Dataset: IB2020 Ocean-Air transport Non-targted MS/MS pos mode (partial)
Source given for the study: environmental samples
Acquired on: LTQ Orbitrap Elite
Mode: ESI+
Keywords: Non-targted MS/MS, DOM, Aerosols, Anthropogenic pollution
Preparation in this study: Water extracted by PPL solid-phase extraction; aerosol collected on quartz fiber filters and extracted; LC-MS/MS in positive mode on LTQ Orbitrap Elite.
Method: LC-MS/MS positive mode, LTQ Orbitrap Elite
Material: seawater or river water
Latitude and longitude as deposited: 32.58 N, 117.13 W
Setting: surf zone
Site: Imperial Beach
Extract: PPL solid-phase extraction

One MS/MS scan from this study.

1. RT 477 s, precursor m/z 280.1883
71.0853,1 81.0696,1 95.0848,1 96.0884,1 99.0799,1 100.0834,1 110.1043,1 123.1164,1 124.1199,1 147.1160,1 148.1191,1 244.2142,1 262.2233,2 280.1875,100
The ion is C14H27NNaO3+. Another ion of the same compound would help confirm this.
